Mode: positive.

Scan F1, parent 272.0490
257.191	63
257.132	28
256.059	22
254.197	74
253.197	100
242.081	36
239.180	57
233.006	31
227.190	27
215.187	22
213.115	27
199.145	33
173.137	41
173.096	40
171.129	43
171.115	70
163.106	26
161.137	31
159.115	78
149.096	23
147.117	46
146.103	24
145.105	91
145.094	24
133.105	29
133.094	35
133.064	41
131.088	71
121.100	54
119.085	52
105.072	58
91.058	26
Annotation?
No confident match or formula. RT = 5.0 min

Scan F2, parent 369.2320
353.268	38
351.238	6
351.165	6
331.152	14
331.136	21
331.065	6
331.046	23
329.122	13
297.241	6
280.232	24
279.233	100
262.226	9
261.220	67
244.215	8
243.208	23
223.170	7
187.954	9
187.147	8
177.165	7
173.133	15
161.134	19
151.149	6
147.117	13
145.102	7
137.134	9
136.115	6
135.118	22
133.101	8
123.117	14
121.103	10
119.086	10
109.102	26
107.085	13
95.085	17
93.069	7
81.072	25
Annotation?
Fragments with one fitting formula: 173.133 C13H17+, 161.134 C12H17+, 147.117 C11H15+, 145.102 C11H13+, 135.118 C10H15+, 133.101 C10H13+, 123.117 C9H15+, 119.086 C9H11+, 109.102 C8H13+, 107.085 C8H11+, 93.069 C7H9+. RT = 5.0 min

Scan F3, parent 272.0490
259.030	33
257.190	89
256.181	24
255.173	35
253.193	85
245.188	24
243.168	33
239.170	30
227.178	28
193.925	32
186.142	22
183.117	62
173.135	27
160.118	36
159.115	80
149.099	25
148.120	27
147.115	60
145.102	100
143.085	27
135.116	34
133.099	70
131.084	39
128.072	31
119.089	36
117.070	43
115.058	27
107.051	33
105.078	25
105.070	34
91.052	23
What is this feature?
Fragments with one fitting formula: 117.070 C9H9+. RT = 5.0 min

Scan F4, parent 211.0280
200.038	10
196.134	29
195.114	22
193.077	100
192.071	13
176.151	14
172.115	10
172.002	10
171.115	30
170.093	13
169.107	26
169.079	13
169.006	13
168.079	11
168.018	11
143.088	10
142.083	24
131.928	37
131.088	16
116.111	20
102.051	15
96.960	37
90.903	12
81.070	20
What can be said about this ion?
Unassigned. RT = 5.0 min

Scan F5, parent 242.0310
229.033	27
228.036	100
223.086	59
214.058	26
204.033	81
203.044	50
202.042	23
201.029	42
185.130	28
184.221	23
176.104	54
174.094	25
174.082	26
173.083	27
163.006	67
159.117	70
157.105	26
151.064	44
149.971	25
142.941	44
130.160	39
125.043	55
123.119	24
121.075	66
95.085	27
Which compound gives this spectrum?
Not annotated. RT = 5.0 min

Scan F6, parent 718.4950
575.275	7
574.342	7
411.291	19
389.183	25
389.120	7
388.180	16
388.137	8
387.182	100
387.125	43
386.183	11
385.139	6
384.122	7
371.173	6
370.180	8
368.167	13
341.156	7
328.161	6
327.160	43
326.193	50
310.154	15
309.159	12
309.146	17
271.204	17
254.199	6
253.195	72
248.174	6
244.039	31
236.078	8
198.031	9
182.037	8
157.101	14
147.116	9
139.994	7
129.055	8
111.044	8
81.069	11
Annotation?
Fragments with one fitting formula: 157.101 C12H13+, 129.055 C6H9O3+, 81.069 C6H9+. RT = 5.0 min

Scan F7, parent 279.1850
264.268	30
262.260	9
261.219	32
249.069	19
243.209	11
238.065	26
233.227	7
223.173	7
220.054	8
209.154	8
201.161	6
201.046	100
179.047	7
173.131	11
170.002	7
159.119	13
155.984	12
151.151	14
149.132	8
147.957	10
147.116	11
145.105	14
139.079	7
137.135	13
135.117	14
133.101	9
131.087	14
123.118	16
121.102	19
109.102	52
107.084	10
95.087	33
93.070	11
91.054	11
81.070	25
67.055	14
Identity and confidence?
Losses from the precursor: HCl to 243.209. Fragments with one fitting formula: 135.117 C10H15+, 133.101 C10H13+, 109.102 C8H13+, 93.070 C7H9+, 91.054 C7H7+, 81.070 C6H9+, 67.055 C5H7+. RT = 5.1 min

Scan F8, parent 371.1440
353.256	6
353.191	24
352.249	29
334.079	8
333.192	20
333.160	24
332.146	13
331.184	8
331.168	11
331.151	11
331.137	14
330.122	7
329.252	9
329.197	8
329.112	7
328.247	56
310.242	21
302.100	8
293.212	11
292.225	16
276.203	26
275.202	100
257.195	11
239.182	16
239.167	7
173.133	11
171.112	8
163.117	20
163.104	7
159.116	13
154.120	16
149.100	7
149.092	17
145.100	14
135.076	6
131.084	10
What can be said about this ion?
Fragments with one fitting formula: 173.133 C13H17+, 149.092 C5H13N2O3+. RT = 5.1 min

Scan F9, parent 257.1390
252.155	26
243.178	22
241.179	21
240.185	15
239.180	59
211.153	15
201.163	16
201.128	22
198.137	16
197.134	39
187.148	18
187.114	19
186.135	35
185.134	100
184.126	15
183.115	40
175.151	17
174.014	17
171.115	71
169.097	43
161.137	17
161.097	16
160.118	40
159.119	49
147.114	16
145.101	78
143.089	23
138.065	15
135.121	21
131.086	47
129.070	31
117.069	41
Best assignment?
Tentative composition C13H21O5+. The call may need more than this one scan. RT = 5.1 min

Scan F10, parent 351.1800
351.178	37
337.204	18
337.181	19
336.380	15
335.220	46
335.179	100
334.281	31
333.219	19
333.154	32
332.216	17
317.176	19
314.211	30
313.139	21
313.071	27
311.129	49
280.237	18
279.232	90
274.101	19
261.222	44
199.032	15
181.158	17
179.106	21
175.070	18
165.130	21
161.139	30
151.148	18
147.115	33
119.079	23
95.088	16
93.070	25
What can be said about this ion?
Fragments with one fitting formula: 151.148 C11H19+, 93.070 C7H9+. RT = 5.1 min

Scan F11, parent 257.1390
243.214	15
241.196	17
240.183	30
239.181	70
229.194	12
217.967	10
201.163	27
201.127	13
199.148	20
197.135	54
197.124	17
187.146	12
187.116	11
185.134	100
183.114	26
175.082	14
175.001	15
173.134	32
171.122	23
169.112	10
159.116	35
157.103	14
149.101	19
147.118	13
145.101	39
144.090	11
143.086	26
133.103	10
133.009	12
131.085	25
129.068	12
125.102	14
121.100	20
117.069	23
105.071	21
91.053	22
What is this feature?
Tentative composition C13H21O5+. RT = 5.1 min

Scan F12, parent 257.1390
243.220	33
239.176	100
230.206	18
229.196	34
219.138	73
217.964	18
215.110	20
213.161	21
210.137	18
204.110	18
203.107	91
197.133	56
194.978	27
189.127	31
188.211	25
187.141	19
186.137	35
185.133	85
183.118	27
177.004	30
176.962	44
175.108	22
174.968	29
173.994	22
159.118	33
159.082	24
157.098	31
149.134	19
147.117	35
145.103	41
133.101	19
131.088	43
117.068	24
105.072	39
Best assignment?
Tentative composition C13H21O5+. RT = 5.1 min

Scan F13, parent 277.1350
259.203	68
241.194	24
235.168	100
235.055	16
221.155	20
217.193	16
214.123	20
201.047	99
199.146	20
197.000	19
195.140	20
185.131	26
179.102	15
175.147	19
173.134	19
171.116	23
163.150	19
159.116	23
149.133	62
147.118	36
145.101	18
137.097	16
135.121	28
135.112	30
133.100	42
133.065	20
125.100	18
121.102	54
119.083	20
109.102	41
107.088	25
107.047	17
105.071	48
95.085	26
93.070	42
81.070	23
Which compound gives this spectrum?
Fragments with one fitting formula: 149.133 C11H17+, 145.101 C11H13+, 121.102 C9H13+, 109.102 C8H13+, 105.071 C8H9+, 95.085 C7H11+, 93.070 C7H9+, 81.070 C6H9+. RT = 5.2 min

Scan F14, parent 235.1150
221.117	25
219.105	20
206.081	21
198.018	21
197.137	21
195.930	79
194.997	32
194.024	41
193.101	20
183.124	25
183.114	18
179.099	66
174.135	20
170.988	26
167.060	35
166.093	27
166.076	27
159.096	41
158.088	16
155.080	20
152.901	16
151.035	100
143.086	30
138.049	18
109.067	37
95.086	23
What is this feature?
Fragments with one fitting formula: 143.086 C11H11+, 95.086 C7H11+. RT = 5.2 min

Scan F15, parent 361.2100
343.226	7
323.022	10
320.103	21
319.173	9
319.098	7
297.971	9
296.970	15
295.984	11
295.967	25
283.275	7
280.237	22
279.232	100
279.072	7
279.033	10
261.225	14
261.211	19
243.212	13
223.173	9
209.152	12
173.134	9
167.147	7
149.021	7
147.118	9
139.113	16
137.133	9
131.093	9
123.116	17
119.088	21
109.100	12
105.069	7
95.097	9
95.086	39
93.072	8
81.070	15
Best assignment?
Fragments with one fitting formula: 147.118 C11H15+, 137.133 C10H17+, 95.086 C7H11+, 81.070 C6H9+. RT = 5.2 min

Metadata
Source: Lecanicillium psalliotae
Instrument: Xevo TQ MS
Strain: H35
Medium: oats
Title: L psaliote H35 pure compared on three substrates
Keywords: Hyperparasite fungi
